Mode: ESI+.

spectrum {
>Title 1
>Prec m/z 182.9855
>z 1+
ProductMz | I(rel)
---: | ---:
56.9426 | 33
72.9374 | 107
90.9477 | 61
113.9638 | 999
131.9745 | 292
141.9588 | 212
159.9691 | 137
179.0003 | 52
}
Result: Likely inorganic or metal-containing ion. (p = 0.80). Retention 1.1 min.

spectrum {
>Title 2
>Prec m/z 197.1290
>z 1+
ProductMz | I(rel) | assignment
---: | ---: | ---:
53.9395 | 76 | 
69.0703 | 278 | C5H9+
70.0655 | 362 | C4H8N+
71.0494 | 106 | C4H7O+
72.0810 | 260 | C4H10N+
83.0604 | 86 | C4H7N2+
84.0445 | 759 | C4H6NO+
84.0808 | 281 | C5H10N+
85.0284 | 88 | C4H5O2+
86.0965 | 850 | C5H12N+
87.1000 | 109 | 
105.0034 | 104 | 
106.9921 | 81 | 
111.9685 | 112 | 
122.0446 | 73 | 
123.0805 | 76 | C8H11O+ (C2H6N2O lost)
125.0712 | 142 | C6H9N2O+ (C4H8O lost)
129.0660 | 312 | C5H9N2O2+ (C5H8 lost)
129.1025 | 108 | C6H13N2O+ (C4H4O lost)
136.0760 | 181 | C8H10NO+ (C2H7NO lost)
142.0985 | 65 | 
149.0271 | 63 | 
150.9617 | 99 | 
152.1076 | 71 | C9H14NO+ (CH3NO lost)
153.1023 | 337 | C8H13N2O+ (C2H4O lost)
153.1382 | 79 | C9H17N2+ (CO2 lost)
154.0863 | 90 | C8H12NO2+ (C2H5N lost)
158.0032 | 96 | 
169.1334 | 194 | C9H17N2O+ (CO lost)
181.0971 | 208 | C9H13N2O2+ (CH4 lost)
197.1288 | 999 | C10H17N2O2+ (precursor)
}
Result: Ion C10H17N2O2+, likely [M+H]+ of C10H16N2O2; structure open. Class: Carboxylic acids and derivatives. (p = 0.84). Retention 1.2 min.
Chance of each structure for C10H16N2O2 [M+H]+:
- Fasoracetam, O=C1CCC(C(=O)N2CCCCC2)N1: 0.28
- something else: 0.72

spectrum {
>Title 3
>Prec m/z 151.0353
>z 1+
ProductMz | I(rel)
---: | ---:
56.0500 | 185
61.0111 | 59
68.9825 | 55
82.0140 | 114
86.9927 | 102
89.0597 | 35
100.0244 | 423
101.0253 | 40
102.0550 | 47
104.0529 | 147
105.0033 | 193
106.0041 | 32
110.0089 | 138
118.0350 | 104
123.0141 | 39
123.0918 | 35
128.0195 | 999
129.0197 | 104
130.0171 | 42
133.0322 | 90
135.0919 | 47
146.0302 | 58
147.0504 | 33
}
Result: Probably not a sample metabolite as such: magnesium adduct ion, MgC5H7N2O2+. This scan alone may not settle the call. (p = 0.77). Retention 1.2 min.

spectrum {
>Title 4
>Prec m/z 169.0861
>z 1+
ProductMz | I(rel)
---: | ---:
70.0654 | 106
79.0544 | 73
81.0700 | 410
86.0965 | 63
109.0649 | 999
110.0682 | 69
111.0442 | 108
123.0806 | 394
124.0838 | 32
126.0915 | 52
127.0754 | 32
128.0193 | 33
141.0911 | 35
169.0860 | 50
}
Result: Losses from the precursor: CH2O2 to 123.0806, C2H4O2 to 109.0649. Small ions: 123.0806 C8H11O+, 111.0442 C6H7O2+, 109.0649 C7H9O+, 81.0700 C6H9+, 79.0544 C6H7+. Retention 1.2 min.

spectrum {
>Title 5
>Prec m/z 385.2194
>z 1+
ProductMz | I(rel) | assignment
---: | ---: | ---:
60.0561 | 30 | 
70.0291 | 30 | C3H4NO+
70.0654 | 415 | C4H8N+
72.0810 | 117 | C4H10N+
74.0603 | 74 | C3H8NO+
84.0445 | 44 | C4H6NO+
84.0809 | 220 | C5H10N+
86.0965 | 654 | C5H12N+
87.0999 | 42 | 
110.0713 | 76 | C5H8N3+
112.0871 | 32 | C5H10N3+
115.0868 | 44 | C5H11N2O+
116.0710 | 24 | 
120.0809 | 44 | C8H10N+
125.0710 | 102 | C6H9N2O+
129.1025 | 156 | C6H13N2O+
132.1021 | 78 | C6H14NO2+
136.0761 | 28 | C8H10NO+
153.0660 | 187 | C7H9N2O2+
155.0815 | 52 | C7H11N2O2+
157.1082 | 28 | C6H13N4O+
194.0925 | 28 | C9H12N3O2+
195.0768 | 493 | C9H11N2O3+
196.0804 | 50 | 
213.0872 | 73 | C9H13N2O4+
215.1390 | 54 | C10H19N2O3+
233.1498 | 29 | C10H21N2O4+
237.0981 | 57 | C10H13N4O3+
254.1251 | 38 | C10H16N5O3+
255.1087 | 33 | C10H15N4O4+
272.1352 | 311 | C10H18N5O4+
273.1387 | 34 | 
322.1871 | 38 | C15H24N5O3+ (CH5NO2 lost)
326.1701 | 81 | 
368.1925 | 60 | C16H26N5O5+ (NH3 lost)
385.2193 | 999 | C16H29N6O5+ (precursor)
}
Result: Ion formula probably C16H29N6O5+. (p = 0.85). Retention 1.2 min.

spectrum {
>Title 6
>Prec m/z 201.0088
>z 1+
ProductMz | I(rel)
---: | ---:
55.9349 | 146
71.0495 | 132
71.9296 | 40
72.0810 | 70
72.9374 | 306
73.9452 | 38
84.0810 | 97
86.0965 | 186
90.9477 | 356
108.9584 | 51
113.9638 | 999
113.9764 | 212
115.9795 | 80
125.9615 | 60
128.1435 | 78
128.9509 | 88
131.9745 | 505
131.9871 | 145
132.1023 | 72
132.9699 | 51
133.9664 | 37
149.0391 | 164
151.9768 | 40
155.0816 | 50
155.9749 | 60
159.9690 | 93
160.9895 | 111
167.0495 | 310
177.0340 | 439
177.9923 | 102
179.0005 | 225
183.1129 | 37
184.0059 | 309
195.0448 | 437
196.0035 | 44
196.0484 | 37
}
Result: Probably not a sample metabolite as such: iron adduct ion, FeC7H10N2Na+. (p = 0.96). Retention 1.2 min.

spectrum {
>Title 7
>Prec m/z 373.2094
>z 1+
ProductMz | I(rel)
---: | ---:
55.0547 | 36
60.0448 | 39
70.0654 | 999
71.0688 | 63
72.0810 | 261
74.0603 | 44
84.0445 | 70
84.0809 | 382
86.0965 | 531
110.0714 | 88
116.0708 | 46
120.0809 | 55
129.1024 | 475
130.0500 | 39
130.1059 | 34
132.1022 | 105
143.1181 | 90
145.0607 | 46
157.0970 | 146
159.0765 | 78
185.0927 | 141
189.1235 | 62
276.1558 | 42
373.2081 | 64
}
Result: Small ions: 159.0765 C6H11N2O3+, 143.1181 C7H15N2O+, 132.1022 C6H14NO2+, 129.1024 C6H13N2O+, 120.0809 C8H10N+, 110.0714 C5H8N3+, 86.0965 C5H12N+, 84.0809 C5H10N+, 84.0445 C4H6NO+, 72.0810 C4H10N+, 70.0654 C4H8N+. Commonly read as 86.0965 (leucine or isoleucine immonium), 84.0809 (lysine or pipecolate immonium), 70.0654 (proline immonium), though other structures fit. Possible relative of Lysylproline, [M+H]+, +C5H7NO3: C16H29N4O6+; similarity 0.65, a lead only. Retention 1.2 min.

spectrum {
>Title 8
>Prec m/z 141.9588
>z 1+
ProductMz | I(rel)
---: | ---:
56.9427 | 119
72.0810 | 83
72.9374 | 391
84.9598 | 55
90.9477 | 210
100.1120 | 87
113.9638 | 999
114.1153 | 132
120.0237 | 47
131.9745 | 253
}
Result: Likely inorganic or metal-containing ion. (p = 0.80). Retention 1.2 min.

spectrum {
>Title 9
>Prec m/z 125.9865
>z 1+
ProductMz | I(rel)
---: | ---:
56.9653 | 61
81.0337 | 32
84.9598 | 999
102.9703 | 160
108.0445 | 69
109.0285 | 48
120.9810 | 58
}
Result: Probably not a sample metabolite as such: calcium adduct ion, CaC3H4NO2+. (p = 0.65). Retention 1.2 min.

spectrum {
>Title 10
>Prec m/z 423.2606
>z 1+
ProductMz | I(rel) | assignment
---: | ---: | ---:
70.0654 | 104 | C4H8N+
72.0810 | 77 | C4H10N+
84.0808 | 409 | C5H10N+
86.0965 | 155 | C5H12N+
110.0716 | 32 | 
112.0508 | 34 | 
129.1024 | 999 | C6H13N2O+
130.1059 | 64 | 
136.0759 | 67 | C8H10NO+
197.1657 | 36 | 
242.1863 | 75 | C12H24N3O2+
310.1769 | 40 | C15H24N3O4+
423.2601 | 43 | C21H35N4O5+ (precursor)
}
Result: [M+H]+ of C21H34N4O5; a weak lead is Lys-Leu-Tyr, CC(C)CC(NC(=O)C(N)CCCCN)C(=O)NC(Cc1ccc(O)cc1)C(=O)O or something close to it. Class: Polypeptides. (p = 0.53). Retention 1.3 min.
Chance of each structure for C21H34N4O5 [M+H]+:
- Lys-Leu-Tyr, CC(C)CC(NC(=O)C(N)CCCCN)C(=O)NC(Cc1ccc(O)cc1)C(=O)O: 0.24
- Lys-Ile-Tyr, CCC(C)C(NC(=O)C(N)CCCCN)C(=O)NC(Cc1ccc(O)cc1)C(=O)O: 0.13
- Leu-Lys-Tyr, CC(C)CC(N)C(=O)NC(CCCCN)C(=O)NC(Cc1ccc(O)cc1)C(=O)O: 0.11
- something else: 0.52

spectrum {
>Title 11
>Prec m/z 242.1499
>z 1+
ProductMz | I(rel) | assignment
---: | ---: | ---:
70.0654 | 92 | C4H8N+
72.0810 | 31 | 
84.0445 | 346 | C4H6NO+
84.0808 | 66 | C5H10N+
86.0965 | 999 | C5H12N+
87.1000 | 50 | 
90.0372 | 68 | 
107.0492 | 156 | C7H7O+
121.0649 | 53 | C8H9O+
129.0661 | 166 | C5H9N2O2+
129.1025 | 45 | C6H13N2O+
136.0430 | 135 | 
141.0662 | 92 | C6H9N2O2+
197.1288 | 837 | C10H17N2O2+ (CH3NO lost)
198.1325 | 84 | 
225.1233 | 868 | C11H17N2O3+ (NH3 lost)
226.1270 | 89 | 
242.1493 | 34 | C11H20N3O3+ (precursor)
}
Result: [M+H]+ of C11H19N3O3; a weak lead is CC(C)CC1NC(=O)C(CCC(N)=O)NC1=O or something close to it. Class: Carboxylic acids and derivatives. (p = 0.62). Retention 1.3 min.
Chance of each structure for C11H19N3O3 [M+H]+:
- CC(C)CC1NC(=O)C(CCC(N)=O)NC1=O: 0.62
- 3-(5-butan-2-yl-3,6-dioxopiperazin-2-yl)propanamide, CCC(C)C1NC(=O)C(CCC(N)=O)NC1=O (in silico): 0.03
- something else: 0.35

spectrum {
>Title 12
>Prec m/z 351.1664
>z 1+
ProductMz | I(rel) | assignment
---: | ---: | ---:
55.0548 | 32 | 
70.0654 | 312 | C4H8N+
72.0810 | 280 | C4H10N+
74.0603 | 45 | C3H8NO+
84.0444 | 73 | C4H6NO+
84.0809 | 266 | C5H10N+
86.0965 | 487 | C5H12N+
87.0553 | 56 | C3H7N2O+
101.0709 | 146 | C4H9N2O+
110.0714 | 91 | C5H8N3+
120.0809 | 892 | C8H10N+
121.0842 | 68 | 
129.0660 | 350 | C5H9N2O2+
129.1024 | 237 | C6H13N2O+
132.1022 | 41 | C6H14NO2+
136.0761 | 145 | C8H10NO+
137.0795 | 31 | 
141.0661 | 122 | C6H9N2O2+
147.1131 | 30 | 
165.0545 | 33 | 
166.0863 | 999 | C9H12NO2+
167.0897 | 104 | 
175.1194 | 30 | 
177.1025 | 302 | C10H13N2O+
178.1056 | 58 | 
182.0815 | 45 | C9H12NO3+
186.0876 | 181 | C7H12N3O3+
205.0974 | 36 | 
223.1077 | 513 | C11H15N2O3+
224.1115 | 40 | 
280.1292 | 88 | C13H18N3O4+ (C3H5NO lost)
290.1135 | 39 | 
323.0296 | 37 | 
334.1590 | 32 | 
}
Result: Ion C16H23N4O5+, likely [M+H]+ of C16H22N4O5; structure open. (p = 0.72). Retention 1.3 min.
Chance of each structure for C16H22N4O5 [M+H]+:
- CC(N)C(=O)NCC(=O)NCC(=O)NC(Cc1ccccc1)C(=O)O (in silico): 0.21
- something else: 0.79

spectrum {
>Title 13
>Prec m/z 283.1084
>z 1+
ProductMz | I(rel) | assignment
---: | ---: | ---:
57.0851 | 51 | 
60.9701 | 45 | 
69.0703 | 70 | C5H9+
70.0654 | 325 | C4H8N+
72.0810 | 341 | C4H10N+
84.0445 | 77 | C4H6NO+
84.0809 | 238 | C5H10N+
86.0965 | 806 | C5H12N+
110.0714 | 280 | 
112.0274 | 42 | 
120.0809 | 128 | C8H10N+
129.1023 | 180 | C6H13N2O+
136.0761 | 146 | C8H10NO+
152.0569 | 64 | 
170.0425 | 56 | 
188.0687 | 108 | 
219.1103 | 396 | C10H16N2NaO2+ (CH4OS lost)
220.1130 | 63 | 
231.2654 | 62 | 
234.8613 | 53 | 
237.1330 | 57 | 
238.7855 | 71 | 
239.0025 | 61 | 
283.1085 | 999 | C11H20N2NaO3S+ (precursor)
}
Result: Ion C11H20N2NaO3S+, likely [M+Na]+ of C11H20N2O3S; structure open. Class: Carboxylic acids and derivatives. Another ion of the same compound would help confirm this. (p = 0.74). Retention 1.4 min.

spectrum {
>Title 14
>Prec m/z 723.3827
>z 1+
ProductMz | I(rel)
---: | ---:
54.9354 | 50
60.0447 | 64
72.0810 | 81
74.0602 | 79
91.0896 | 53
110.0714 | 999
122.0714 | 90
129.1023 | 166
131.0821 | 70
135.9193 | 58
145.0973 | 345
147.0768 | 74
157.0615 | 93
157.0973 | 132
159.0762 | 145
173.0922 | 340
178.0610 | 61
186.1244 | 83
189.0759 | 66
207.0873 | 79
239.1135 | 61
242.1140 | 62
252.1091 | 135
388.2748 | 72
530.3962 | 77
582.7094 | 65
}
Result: Small ions: 173.0922 C7H13N2O3+, 159.0762 C6H11N2O3+, 157.0973 C7H13N2O2+, 147.0768 C5H11N2O3+, 145.0973 C6H13N2O2+, 129.1023 C6H13N2O+, 122.0714 C6H8N3+, 110.0714 C5H8N3+, 74.0602 C3H8NO+, 72.0810 C4H10N+, 60.0447 C2H6NO+. Commonly read as 110.0714 (histidine immonium), though other structures fit. Retention 1.4 min.

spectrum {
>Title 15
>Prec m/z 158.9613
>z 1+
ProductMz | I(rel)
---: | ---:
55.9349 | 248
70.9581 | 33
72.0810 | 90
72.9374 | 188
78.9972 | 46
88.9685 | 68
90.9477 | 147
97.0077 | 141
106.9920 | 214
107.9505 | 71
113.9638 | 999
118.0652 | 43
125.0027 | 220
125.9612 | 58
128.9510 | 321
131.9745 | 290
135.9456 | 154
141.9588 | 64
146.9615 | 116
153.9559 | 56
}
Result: Likely inorganic or metal-containing ion. (p = 0.80). Retention 1.4 min.

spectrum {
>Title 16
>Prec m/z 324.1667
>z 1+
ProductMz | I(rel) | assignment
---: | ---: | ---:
56.0500 | 56 | C3H6N+
60.0449 | 35 | 
70.0292 | 41 | C3H4NO+
70.0654 | 901 | C4H8N+
71.0688 | 38 | 
72.0810 | 159 | C4H10N+
74.0603 | 45 | C3H8NO+
84.0446 | 117 | C4H6NO+
84.0808 | 249 | C5H10N+
86.0965 | 417 | C5H12N+
87.0999 | 37 | 
91.8889 | 48 | 
110.0714 | 999 | C5H8N3+
111.0748 | 40 | 
116.0708 | 56 | C5H10NO2+
120.0808 | 160 | C8H10N+
129.1024 | 262 | C6H13N2O+
136.0761 | 68 | C8H10NO+
138.0666 | 72 | C6H8N3O+
156.0767 | 59 | C6H10N3O2+
159.0913 | 31 | 
162.1025 | 207 | C9H12N3+
166.0612 | 521 | C7H8N3O2+
167.0649 | 40 | 
181.1087 | 41 | C8H13N4O+
207.1240 | 139 | C10H15N4O+
209.1036 | 278 | C9H13N4O2+
227.1137 | 712 | C9H15N4O3+ (C5H7NO lost)
228.1178 | 55 | 
235.1189 | 810 | C11H15N4O2+ (C3H7NO2 lost)
236.1227 | 86 | 
237.0980 | 226 | C10H13N4O3+ (C4H9NO lost)
292.1000 | 31 | 
303.0858 | 39 | 
306.1567 | 114 | C14H20N5O3+ (H2O lost)
324.1667 | 261 | C14H22N5O4+ (precursor)
}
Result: [M+H]+ of C14H21N5O4; a weak lead is CC(NC(=O)C(Cc1cnc[nH]1)NC(=O)C1CCCN1)C(=O)O or something close to it. (p = 0.67). Retention 1.4 min.
Chance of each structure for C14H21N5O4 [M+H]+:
- CC(NC(=O)C(Cc1cnc[nH]1)NC(=O)C1CCCN1)C(=O)O: 0.67
- something else: 0.33

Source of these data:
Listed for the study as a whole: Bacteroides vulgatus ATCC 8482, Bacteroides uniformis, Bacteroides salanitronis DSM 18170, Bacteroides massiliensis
Instrument: Q Exactive
Preparation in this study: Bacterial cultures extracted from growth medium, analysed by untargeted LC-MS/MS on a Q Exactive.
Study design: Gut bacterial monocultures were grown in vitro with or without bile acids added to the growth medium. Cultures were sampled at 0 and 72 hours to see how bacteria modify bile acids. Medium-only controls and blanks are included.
Treatment: bile acids added
Material: bacterial culture
Strain: Fusobacterium mortiferum
Time: 72 h
Dataset: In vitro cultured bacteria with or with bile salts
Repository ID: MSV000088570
